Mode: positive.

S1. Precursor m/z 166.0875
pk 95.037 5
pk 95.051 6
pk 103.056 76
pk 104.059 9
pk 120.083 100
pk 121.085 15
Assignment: Tentative composition C9H12NO2+. A better scan would help confirm this. tR 0.3 min.

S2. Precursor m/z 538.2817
pk 110.069 9
pk 126.025 13
pk 145.099 12
pk 148.006 100 <C4H6NO3S+>
pk 150.006 7
pk 171.115 8
pk 183.111 6
pk 197.143 6
pk 199.142 7
pk 210.071 6
pk 217.087 7
pk 353.271 6
pk 382.130 7 <C16H25NNaO6S+>
pk 484.220 11
pk 484.249 14
pk 502.263 10
pk 520.247 6
pk 520.282 8
Assignment: Tentative composition C26H45NNaO7S+. Likely class: Steroids and steroid derivatives. tR 3.4 min.

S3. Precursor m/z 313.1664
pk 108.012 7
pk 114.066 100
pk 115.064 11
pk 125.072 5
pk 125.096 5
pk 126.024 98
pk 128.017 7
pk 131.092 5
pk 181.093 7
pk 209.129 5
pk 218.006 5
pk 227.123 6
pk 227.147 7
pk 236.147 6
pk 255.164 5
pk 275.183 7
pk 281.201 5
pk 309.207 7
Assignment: Fragments with one fitting formula: 125.072 C6H9N2O+. Formula candidates: C15H26N2O3P+ 0.20. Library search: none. tR 3.6 min.

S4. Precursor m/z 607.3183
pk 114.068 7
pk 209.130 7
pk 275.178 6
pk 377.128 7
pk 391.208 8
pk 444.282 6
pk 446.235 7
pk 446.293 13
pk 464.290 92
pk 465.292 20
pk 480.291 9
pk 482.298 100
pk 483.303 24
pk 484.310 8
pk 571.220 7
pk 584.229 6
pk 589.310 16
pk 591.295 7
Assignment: Losses from the precursor: H2O to 589.310. No confident formula. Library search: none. tR 3.7 min.

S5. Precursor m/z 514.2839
pk 126.023 100
pk 159.117 28 <C12H15+>
pk 187.116 25 <C10H19OS+>
pk 197.136 28 <C12H21S+>
pk 199.152 40 <C12H23S+>
pk 208.066 51
pk 209.135 54 <C13H21S+>
pk 227.150 39
pk 229.158 39 <C16H21O+>
pk 307.238 28
pk 317.225 24 <C24H29+>
pk 335.237 98
pk 336.238 25
pk 351.230 57 <C24H31O2+>
pk 353.242 60
pk 460.237 26 <C22H38NO7S+ (loss of C4H6)>
pk 462.266 26
pk 478.269 37
Assignment: Likely formula C26H43NO7S ([M+H]+, ion C26H44NO7S+). Likely class: Steroids and steroid derivatives. tR 3.8 min.
Structure candidates for C26H43NO7S [M+H]+, most likely first: 7-oxo-taurodeoxycholate, CC(CCC(=O)NCCS(=O)(=O)O)C1CCC2C3C(=O)CC4CC(O)CCC4(C)C3CC(O)C12C (0.19); not listed (0.81)

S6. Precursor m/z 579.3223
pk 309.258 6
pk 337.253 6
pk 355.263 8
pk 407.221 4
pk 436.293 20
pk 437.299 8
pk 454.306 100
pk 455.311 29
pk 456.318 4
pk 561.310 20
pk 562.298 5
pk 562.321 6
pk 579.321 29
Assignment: Losses from the precursor: H2O to 561.310. Formula candidates: C29H47N4O6S+ 0.16. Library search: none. tR 3.8 min.

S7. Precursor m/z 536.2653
pk 148.005 100 <C4H6NO3S+>
pk 149.007 6
pk 150.002 5 <C3H4NO6+>
pk 335.238 8
pk 353.249 4
pk 393.240 15
pk 411.250 92 <C24H36NaO4+>
pk 412.254 23
pk 413.253 4
pk 500.242 10
pk 518.250 15 <C26H41NNaO6S+ (loss of H2O)>
pk 519.257 4
pk 534.221 7
pk 536.262 21 <precursor>
Assignment: [M+Na]+ of C26H43NO7S; a weak lead is CC(CCC(=O)NCCS(=O)(=O)O)C1CCC2C3C(O)CC4CC(O)CCC4(C)C3CC(=O)C12C or something close to it. Likely class: Steroids and steroid derivatives. tR 4.0 min.

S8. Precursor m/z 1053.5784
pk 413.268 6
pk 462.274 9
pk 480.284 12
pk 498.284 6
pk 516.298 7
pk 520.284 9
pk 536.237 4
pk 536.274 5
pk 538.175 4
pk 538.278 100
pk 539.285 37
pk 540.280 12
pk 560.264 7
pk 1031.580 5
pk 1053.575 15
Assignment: Ion formula C52H90N2NaO14S2+; adduct and structure open. Much of the strong signal is not assigned to this ion. tR 4.4 min.

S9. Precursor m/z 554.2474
pk 148.002 2
pk 159.125 2
pk 183.114 2 <C9H15N2O2+>
pk 237.074 2
pk 484.254 2 <C27H36N2O6+•>
pk 485.244 2
pk 500.217 4 <C29H30N3O5+ (loss of 3 H2O)>
pk 502.227 2 <C26H34N2O8+•>
pk 518.205 4 <C29H30N2O7+•>
pk 518.231 5 <C29H32N3O6+ (loss of 2 H2O)>
pk 520.249 2
pk 536.127 2
pk 536.231 15
pk 537.242 4 <C29H35N3O7+•>
pk 538.232 2 <C29H34N2O8+•>
pk 542.244 2
pk 552.229 3
pk 554.246 100 <precursor>
Assignment: Tentative composition C29H36N3O8+. A better scan would help confirm this. tR 4.4 min.

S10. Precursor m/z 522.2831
pk 109.103 6
pk 148.005 100 <C2H7NNaO3S+>
pk 199.153 5
pk 200.163 5 <C11H22NO2+>
pk 211.134 5 <C12H19O3+>
pk 213.166 4 <C13H25S+>
pk 243.174 6 <C17H23O+>
pk 339.271 6
pk 340.261 5
pk 361.256 6
pk 465.266 5
pk 486.236 20
pk 486.272 24
pk 487.241 5
pk 488.247 5
pk 504.253 5
pk 504.282 6
pk 520.279 5
Assignment: [M+Na]+ of C26H45NO6S; a weak lead is Taurochenodeoxycholic acid, CC(CCC(=O)NCCS(=O)(=O)O)C1CCC2C3C(O)CC4CC(O)CCC4(C)C3CCC12C or something close to it. tR 4.4 min.
Structure candidates for C26H45NO6S [M+Na]+, most likely first: Taurodeoxycholic acid, CC(CCC(=O)NCCS(=O)(=O)O)C1CCC2C3CCC4CC(O)CCC4(C)C3CC(O)C12C (0.10); Taurochenodeoxycholic acid, CC(CCC(=O)NCCS(=O)(=O)O)C1CCC2C3C(O)CC4CC(O)CCC4(C)C3CCC12C (0.05); not listed (0.85)

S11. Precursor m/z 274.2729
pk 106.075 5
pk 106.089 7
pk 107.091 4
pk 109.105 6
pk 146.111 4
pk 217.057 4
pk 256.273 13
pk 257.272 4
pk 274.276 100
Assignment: Tentative composition C16H36NO2+. A better scan would help confirm this. tR 4.8 min.

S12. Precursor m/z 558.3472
pk 126.021 27 <C2H8NO3S+>
pk 145.100 36 <C11H13+>
pk 146.105 18
pk 159.122 24
pk 171.115 26
pk 201.167 16 <C12H25S+>
pk 211.148 18 <C16H19+>
pk 213.162 26 <C16H21+>
pk 241.197 16 <C15H29S+>
pk 250.091 21
pk 250.116 23
pk 253.199 24 <C16H29S+>
pk 255.201 15
pk 281.230 16 <C18H33S+>
pk 379.296 75
pk 475.344 16
pk 504.312 100 <C29H46NO4S+ (loss of 3 H2O)>
pk 505.311 28
Assignment: [M+H]+ of C29H51NO7S; a weak lead is CC(CCCC(C)C1CCC2C3C(O)CC4CC(O)CCC4(C)C3CC(O)C12C)C(=O)NCCS(=O)(=O)O or something close to it. tR 4.9 min.
Structure candidates for C29H51NO7S [M+H]+, most likely first: CC(CCCC(C)C1CCC2C3C(O)CC4CC(O)CCC4(C)C3CC(O)C12C)C(=O)NCCS(=O)(=O)O (0.25); CC(CCCC(C)C1CCC2C3C(O)CC4CC(O)CC(O)C4(C)C3CCC12C)C(=O)NCCS(=O)(=O)O (0.08); COC1CC2CCC(C(O)CC3CC(O)CCC32C)C2CCC(C(C)CCC(=O)NCCS(=O)(=O)O)C12C (0.05); not listed (0.62)

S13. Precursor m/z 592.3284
pk 142.943 10
pk 148.004 100 <C2H7NNaO3S+>
pk 150.001 8
pk 253.202 8
pk 284.095 24 <C13H18NO4S+>
pk 413.278 9
pk 431.279 9
pk 467.315 11
pk 468.302 7
pk 538.183 9
pk 538.288 28 <C27H47NaO7S+•>
pk 539.292 17
pk 556.294 22
pk 557.322 9
pk 574.305 8
pk 589.271 25
pk 590.247 9
pk 590.283 12
Assignment: Tentative composition C30H51NNaO7S+. Likely class: Steroids and steroid derivatives. tR 5.0 min.

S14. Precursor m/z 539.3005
pk 148.000 7
pk 184.072 5
pk 358.274 4
pk 409.217 4
pk 423.312 5
pk 441.337 24
pk 442.331 8
pk 459.269 11
pk 459.345 100 <C27H48NaO4+ (loss of SO3)>
pk 460.289 6
pk 460.338 29
pk 461.346 6
Assignment: Likely formula C27H48O7S ([M+Na]+, ion C27H48NaO7S+). Likely class: Steroids and steroid derivatives. tR 5.5 min.

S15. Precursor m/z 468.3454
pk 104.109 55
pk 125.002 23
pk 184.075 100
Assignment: Ion formula C23H51NO6P+; adduct and structure open. A better scan would help confirm this. tR 5.8 min.

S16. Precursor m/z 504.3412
pk 104.109 24
pk 146.983 7 <C4H4O4P+>
pk 445.268 100 <C21H43NaO6P+ (loss of C3H9N)>
pk 446.273 23
pk 504.344 6 <precursor>
Assignment: A weak lead: LPC O-16:0, C24H52NO6P, [M+Na]+. tR 6.0 min.

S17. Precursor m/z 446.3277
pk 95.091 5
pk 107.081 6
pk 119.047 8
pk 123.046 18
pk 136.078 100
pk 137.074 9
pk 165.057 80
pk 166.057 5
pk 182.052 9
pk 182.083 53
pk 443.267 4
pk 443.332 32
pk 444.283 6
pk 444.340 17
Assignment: Tentative composition C27H44NO4+. A better scan would help confirm this. Much of the strong signal is not assigned to this ion. tR 6.9 min.

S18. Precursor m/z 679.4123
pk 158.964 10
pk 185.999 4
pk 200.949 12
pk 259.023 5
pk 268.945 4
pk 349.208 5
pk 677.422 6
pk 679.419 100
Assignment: Tentative composition C39H60NaO8+. A better scan would help confirm this. tR 7.4 min.

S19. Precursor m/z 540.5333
pk 102.097 14
pk 183.082 4
pk 200.957 17
pk 201.956 4
pk 255.230 5 <C16H31O2+>
pk 256.264 100 <C16H34NO+>
pk 257.271 18
pk 283.265 48 <C18H35O2+>
pk 284.271 30
pk 284.291 33
pk 285.297 8
pk 302.307 10 <C18H40NO2+>
pk 303.313 7
pk 311.291 78
pk 312.298 10
pk 484.232 7
pk 540.534 71 <precursor>
Assignment: Tentative composition C34H70NO3+. A better scan would help confirm this. tR 7.9 min.

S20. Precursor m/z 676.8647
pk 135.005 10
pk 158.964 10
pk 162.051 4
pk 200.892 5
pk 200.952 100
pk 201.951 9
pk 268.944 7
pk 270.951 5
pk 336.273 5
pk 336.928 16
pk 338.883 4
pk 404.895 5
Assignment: Likely inorganic or metal-containing ion. A better scan would help confirm this. tR 8.4 min.

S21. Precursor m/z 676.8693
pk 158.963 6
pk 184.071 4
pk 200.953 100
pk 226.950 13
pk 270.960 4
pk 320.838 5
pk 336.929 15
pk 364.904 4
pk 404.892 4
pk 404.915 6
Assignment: Likely inorganic or metal-containing ion. tR 8.4 min.

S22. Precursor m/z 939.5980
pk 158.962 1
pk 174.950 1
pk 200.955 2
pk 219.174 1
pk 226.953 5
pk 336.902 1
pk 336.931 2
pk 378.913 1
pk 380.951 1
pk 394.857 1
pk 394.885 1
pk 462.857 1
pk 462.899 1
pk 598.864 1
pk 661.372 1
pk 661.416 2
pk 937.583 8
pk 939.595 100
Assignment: Tentative composition C51H88O13P+. A better scan would help confirm this. tR 8.6 min.

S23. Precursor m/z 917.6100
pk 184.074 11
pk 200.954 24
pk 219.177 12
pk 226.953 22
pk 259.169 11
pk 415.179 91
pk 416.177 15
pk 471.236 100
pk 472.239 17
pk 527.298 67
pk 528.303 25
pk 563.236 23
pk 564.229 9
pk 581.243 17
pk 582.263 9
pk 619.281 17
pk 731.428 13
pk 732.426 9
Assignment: Tentative composition C56H85O10+. A better scan would help confirm this. tR 8.6 min.

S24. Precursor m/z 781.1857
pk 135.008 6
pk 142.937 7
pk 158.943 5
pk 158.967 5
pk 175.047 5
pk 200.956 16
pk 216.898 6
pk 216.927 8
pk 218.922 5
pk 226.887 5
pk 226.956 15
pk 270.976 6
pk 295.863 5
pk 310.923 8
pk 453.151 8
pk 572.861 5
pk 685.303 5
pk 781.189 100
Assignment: Likely siloxane background ion. A better scan would help confirm this. tR 8.9 min.

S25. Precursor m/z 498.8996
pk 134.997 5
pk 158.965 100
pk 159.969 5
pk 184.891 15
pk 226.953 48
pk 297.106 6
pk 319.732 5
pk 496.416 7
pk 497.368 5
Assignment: Likely inorganic or metal-containing ion. tR 9.0 min.

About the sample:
Source given for the study: animalia
MS platform: maXis
Preparation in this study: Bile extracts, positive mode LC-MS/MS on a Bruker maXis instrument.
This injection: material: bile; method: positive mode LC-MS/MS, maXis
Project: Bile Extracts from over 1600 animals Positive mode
